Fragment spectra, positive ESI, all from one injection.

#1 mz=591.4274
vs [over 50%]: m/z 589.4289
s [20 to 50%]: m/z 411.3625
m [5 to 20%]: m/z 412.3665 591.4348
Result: Tentative composition C35H59O7+. Some main peaks are unassigned, so the spectrum may be mixed. Eluted at 5.3 min.

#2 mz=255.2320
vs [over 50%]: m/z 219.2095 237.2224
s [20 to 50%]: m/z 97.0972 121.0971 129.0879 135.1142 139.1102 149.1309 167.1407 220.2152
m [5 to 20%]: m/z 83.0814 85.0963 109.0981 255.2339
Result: Composition C16H31O2+; not identified further. A better scan would help confirm this. Eluted at 5.2 min.

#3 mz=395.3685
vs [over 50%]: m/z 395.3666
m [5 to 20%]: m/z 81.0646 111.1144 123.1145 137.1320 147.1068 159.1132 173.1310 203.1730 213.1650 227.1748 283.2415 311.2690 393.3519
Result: Tentative composition C29H47+. A better scan would help confirm this. Eluted at 5.7 min.

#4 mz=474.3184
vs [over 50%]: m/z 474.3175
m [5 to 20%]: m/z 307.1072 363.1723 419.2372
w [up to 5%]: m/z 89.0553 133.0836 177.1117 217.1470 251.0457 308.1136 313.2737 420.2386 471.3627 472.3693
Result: No annotation. Eluted at 5.6 min.

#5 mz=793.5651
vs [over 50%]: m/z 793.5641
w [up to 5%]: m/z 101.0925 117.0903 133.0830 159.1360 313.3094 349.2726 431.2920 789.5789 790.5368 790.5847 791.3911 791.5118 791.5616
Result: Tentative composition C40H82NaO13+. This ion alone may not settle the call. Eluted at 5.6 min.

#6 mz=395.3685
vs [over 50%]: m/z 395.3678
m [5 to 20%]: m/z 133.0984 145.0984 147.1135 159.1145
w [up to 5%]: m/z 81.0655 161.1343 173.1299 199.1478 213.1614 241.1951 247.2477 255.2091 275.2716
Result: Tentative composition C29H47+. A better scan would help confirm this. Eluted at 5.2 min.

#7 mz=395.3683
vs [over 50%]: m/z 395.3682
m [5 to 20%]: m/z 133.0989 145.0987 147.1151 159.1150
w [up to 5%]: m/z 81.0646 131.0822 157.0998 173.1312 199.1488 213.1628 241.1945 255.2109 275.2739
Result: Tentative composition C29H47+. Class: Steroids and steroid derivatives. (p = 0.88). Eluted at 5.2 min.
Peak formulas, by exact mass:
- 133.0989: C10H13+
- 147.1151: C11H15+
- 157.0998: C12H13+
- 159.1150: C12H15+
- 173.1312: C13H17+
- 199.1488: C15H19+ loss of C14H28
- 213.1628: C16H21+ loss of C13H26
- 241.1945: C18H25+ loss of C11H22
- 255.2109: C19H27+ loss of C10H20
- 275.2739: C20H35+ loss of C9H12
- 395.3682: precursor
Candidates, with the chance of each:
- 0.19 Ikshusterol, CCC(CCC(C)C1CCC2C3C(O)C=C4CC(O)CCC4(C)C3CCC12C)C(C)C as [M+H-2H2O]+
- 0.04 Stigmast-4-ene-3,6-diol, CCC(CCC(C)C1CCC2C3CC(O)C4=CC(O)CCC4(C)C3CCC12C)C(C)C as [M+H-2H2O]+
- 0.04 CCC(CCC(C)C1CCC2C3C=CC4=CC=CCC4(C)C3CCC12C)C(C)C as [M+H]+
- 0.73 other

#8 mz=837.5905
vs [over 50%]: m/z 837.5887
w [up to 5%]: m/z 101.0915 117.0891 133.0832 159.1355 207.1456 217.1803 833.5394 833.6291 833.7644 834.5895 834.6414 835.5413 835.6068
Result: Tentative composition C42H86NaO14+. This ion alone may not settle the call. Eluted at 5.6 min.

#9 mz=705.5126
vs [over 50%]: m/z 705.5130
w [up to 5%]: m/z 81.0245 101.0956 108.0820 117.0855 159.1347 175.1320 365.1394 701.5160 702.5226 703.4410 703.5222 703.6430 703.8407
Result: Tentative composition C36H74NaO11+. This ion alone may not settle the call. Eluted at 5.6 min.

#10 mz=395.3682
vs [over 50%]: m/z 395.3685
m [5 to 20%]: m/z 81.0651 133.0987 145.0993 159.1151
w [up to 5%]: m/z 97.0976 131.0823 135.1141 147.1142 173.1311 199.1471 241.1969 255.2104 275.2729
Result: Tentative composition C29H47+. Class: Steroids and steroid derivatives. (p = 0.88). Eluted at 5.2 min.
Peak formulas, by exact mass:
- 145.0993: C11H13+
- 159.1151: C12H15+
- 173.1311: C13H17+
- 199.1471: C15H19+ loss of C14H28
- 255.2104: C19H27+ loss of C10H20
- 275.2729: C20H35+ loss of C9H12
- 395.3685: precursor
Candidates, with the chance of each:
- 0.19 Ikshusterol, CCC(CCC(C)C1CCC2C3C(O)C=C4CC(O)CCC4(C)C3CCC12C)C(C)C as [M+H-2H2O]+
- 0.04 Stigmast-4-ene-3,6-diol, CCC(CCC(C)C1CCC2C3CC(O)C4=CC(O)CCC4(C)C3CCC12C)C(C)C as [M+H-2H2O]+
- 0.04 CCC(CCC(C)C1CCC2C3C=CC4=CC=CCC4(C)C3CCC12C)C(C)C as [M+H]+
- 0.73 other

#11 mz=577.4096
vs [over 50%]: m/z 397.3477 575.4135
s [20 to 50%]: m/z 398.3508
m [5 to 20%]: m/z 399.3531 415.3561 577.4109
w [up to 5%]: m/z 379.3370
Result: Tentative composition C34H57O7+. A better scan would help confirm this. (p = 0.78). Eluted at 5.1 min.
Peak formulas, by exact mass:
- 397.3477: C28H45O+ loss of C6H12O6
- 415.3561: C28H47O2+ loss of C6H10O5
- 577.4109: precursor
Candidates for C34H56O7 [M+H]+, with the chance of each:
- 0.16 CC1CCC2(CC3CC4C5CCC6CC(OC7OC(CO)C(O)C(O)C7O)CCC6(C)C5CCC4(C)C3C2C)OC1
- 0.10 CC(C)C(C)CCC(C)C1CCC2C3CC=C4CC(OC5OC(CO)C(O)C(O)C5O)CCC4(C)C3C(=O)CC12C
- 0.74 other

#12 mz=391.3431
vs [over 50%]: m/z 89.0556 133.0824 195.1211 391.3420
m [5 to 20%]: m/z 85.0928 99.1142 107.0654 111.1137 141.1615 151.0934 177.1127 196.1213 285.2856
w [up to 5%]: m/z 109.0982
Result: Tentative composition C22H47O5+. A better scan would help confirm this. Eluted at 5.3 min.

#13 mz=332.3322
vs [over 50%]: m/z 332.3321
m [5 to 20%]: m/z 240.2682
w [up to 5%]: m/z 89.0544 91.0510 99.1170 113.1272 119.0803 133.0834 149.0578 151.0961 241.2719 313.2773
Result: [M]+ of C23H42N: Benzyl-dimethyl-tetradecylammonium, CCCCCCCCCCCCCC[N+](C)(C)Cc1ccccc1, or an isomer much like it. Class: Benzene and substituted derivatives. A better scan would help confirm this. (p = 0.91). Eluted at 5.1 min.
Peak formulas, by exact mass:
- 240.2682: C16H34N+ loss of C7H8
- 332.3321: precursor
Candidates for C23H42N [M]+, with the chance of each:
- 0.42 Benzyl-dimethyl-tetradecylammonium, CCCCCCCCCCCCCC[N+](C)(C)Cc1ccccc1
- 0.03 benzyl-dodecyl-diethylazanium, CCCCCCCCCCCC[N+](CC)(CC)Cc1ccccc1
- 0.55 other

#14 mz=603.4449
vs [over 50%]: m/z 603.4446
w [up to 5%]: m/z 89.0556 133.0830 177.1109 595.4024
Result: Composition C31H64NaO9+; not identified further. This ion alone may not settle the call. Eluted at 5.5 min.

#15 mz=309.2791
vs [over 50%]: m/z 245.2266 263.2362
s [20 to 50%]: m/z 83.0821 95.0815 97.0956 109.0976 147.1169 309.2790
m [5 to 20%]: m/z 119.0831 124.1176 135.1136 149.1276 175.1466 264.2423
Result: Composition C20H37O2+; not identified further. A better scan would help confirm this. Eluted at 5.3 min.

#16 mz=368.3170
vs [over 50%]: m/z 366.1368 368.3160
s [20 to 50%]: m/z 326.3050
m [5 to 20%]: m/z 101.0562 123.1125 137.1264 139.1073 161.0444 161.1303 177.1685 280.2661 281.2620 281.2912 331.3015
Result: Mass differences fit C2H2O to 326.3050. Eluted at 5.6 min.

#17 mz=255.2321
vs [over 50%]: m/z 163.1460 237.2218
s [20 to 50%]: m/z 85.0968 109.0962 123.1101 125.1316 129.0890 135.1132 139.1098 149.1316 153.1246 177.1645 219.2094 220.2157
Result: Composition C16H31O2+; not identified further. A better scan would help confirm this. Some main peaks are unassigned, so the spectrum may be mixed. Eluted at 5.2 min.

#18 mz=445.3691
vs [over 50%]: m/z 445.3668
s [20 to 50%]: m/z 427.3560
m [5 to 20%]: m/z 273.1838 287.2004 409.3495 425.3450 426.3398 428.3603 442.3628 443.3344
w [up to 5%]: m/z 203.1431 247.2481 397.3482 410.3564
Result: Tentative composition C29H49O3+. Eluted at 5.7 min.

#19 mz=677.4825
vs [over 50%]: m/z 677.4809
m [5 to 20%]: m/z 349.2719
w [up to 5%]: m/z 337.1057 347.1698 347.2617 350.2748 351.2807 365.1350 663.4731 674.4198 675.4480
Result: Tentative composition C34H70NaO11+. This ion alone may not settle the call. (p = 0.72). Eluted at 5.3 min.

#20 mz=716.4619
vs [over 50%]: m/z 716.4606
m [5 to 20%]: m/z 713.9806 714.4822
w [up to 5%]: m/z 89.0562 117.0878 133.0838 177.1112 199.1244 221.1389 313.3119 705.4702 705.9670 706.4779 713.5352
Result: Tentative composition C34H70NO12S+. A better scan would help confirm this. Eluted at 5.4 min.

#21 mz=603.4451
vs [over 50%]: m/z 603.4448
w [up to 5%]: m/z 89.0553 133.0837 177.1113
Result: C31H64NaO9+; most likely C31H64O9 as [M+Na]+. No structure assigned. Class: Organooxygen compounds. This ion alone may not settle the call. (p = 0.90). Eluted at 5.5 min.

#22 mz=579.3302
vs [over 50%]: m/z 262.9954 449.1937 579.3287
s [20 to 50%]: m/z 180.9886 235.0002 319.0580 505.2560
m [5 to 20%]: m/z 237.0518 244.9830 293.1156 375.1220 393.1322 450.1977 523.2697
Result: Tentative composition C28H52O10P+. (p = 0.67). Eluted at 5.3 min.
Peak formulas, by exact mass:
- 180.9886: C4H6O6P+
- 244.9830: C8H6O7P+
- 393.1322: C16H26O9P+ loss of C12H26O
- 449.1937: C20H34O9P+ loss of C8H18O
- 505.2560: C24H42O9P+ loss of C4H10O
- 523.2697: C24H44O10P+ loss of C4H8
- 579.3287: precursor

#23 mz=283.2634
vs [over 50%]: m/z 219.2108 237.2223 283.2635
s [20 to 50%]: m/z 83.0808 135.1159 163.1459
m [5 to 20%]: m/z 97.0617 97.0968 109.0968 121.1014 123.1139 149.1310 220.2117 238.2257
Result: C18H35O2+; most likely C18H34O2 as [M+H]+. No structure assigned. Class: Fatty Acyls. (p = 0.83). Eluted at 5.1 min.
Peak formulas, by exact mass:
- 121.1014: C9H13+ loss of C9H22O2
- 135.1159: C10H15+ loss of C8H20O2
- 149.1310: C11H17+ loss of C7H18O2
- 219.2108: C16H27+ loss of C2H8O2
- 237.2223: C16H29O+ loss of C2H6O
- 283.2635: precursor

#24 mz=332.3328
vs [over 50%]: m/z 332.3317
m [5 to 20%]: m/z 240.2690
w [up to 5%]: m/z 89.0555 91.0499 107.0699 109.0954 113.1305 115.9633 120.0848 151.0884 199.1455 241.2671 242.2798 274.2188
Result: [M]+ of C23H42N; probably Benzyl-dimethyl-tetradecylammonium, CCCCCCCCCCCCCC[N+](C)(C)Cc1ccccc1 or a near isomer. Class: Benzene and substituted derivatives. A better scan would help confirm this. (p = 0.81). Eluted at 5.1 min.
Peak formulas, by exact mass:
- 113.1305: C8H17+
- 240.2690: C16H34N+ loss of C7H8
- 332.3317: precursor
Candidates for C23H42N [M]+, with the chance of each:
- 0.31 Benzyl-dimethyl-tetradecylammonium, CCCCCCCCCCCCCC[N+](C)(C)Cc1ccccc1
- 0.03 benzyl-dodecyl-diethylazanium, CCCCCCCCCCCC[N+](CC)(CC)Cc1ccccc1
- 0.66 other

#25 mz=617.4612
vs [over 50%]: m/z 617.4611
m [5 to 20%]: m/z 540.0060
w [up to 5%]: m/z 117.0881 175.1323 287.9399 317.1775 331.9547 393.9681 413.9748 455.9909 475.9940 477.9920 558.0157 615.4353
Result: Tentative composition C32H66NaO9+. This ion alone may not settle the call. Eluted at 5.7 min.

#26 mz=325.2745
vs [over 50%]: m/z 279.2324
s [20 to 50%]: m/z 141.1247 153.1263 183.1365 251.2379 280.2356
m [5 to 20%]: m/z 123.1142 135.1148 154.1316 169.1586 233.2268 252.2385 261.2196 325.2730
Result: C20H37O3+; most likely C20H36O3 as [M+H]+. No structure assigned. (p = 0.88). Eluted at 5.4 min.
Peak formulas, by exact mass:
- 135.1148: C10H15+ loss of C10H22O3
- 153.1263: C10H17O+ loss of C10H20O2
- 169.1586: C11H21O+ loss of C9H16O2
- 183.1365: C11H19O2+ loss of C9H18O
- 233.2268: C17H29+ loss of C3H8O3
- 251.2379: C17H31O+ loss of C3H6O2
- 261.2196: C18H29O+ loss of C2H8O2
- 279.2324: C18H31O2+ loss of C2H6O
- 325.2730: precursor

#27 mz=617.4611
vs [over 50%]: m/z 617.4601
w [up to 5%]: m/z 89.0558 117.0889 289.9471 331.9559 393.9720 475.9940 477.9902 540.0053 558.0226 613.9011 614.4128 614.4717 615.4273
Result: Tentative composition C32H66NaO9+. This ion alone may not settle the call. Eluted at 5.7 min.

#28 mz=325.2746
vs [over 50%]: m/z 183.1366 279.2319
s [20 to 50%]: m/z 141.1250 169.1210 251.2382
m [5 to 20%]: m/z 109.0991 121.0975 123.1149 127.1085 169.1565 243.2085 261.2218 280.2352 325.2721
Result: Tentatively the lipid FA 18:2;O ethyl ester (C20H36O3, [M+H]+). (p = 0.51). Eluted at 5.4 min.
Peak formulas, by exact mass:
- 109.0991: C8H13+
- 123.1149: C9H15+
- 169.1210: C10H17O2+ loss of C10H20O
- 169.1565: C11H21O+ loss of C9H16O2
- 183.1366: C11H19O2+ loss of C9H18O
- 243.2085: C18H27+ loss of C2H10O3
- 251.2382: C17H31O+ loss of C3H6O2
- 261.2218: C18H29O+ loss of C2H8O2
- 279.2319: C18H31O2+ loss of C2H6O
- 325.2721: precursor

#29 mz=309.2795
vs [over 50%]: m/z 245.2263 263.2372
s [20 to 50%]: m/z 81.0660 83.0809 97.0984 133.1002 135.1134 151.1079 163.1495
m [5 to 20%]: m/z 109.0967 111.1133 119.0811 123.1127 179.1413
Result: Composition C20H37O2+; not identified further. A better scan would help confirm this. Some main peaks are unassigned, so the spectrum may be mixed. Eluted at 5.3 min.

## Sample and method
Organism or sample type: Homo sapiens
MS platform: maXis
Clinical group: healthy
Material: skin
Title: DrugMetabolism
Tags: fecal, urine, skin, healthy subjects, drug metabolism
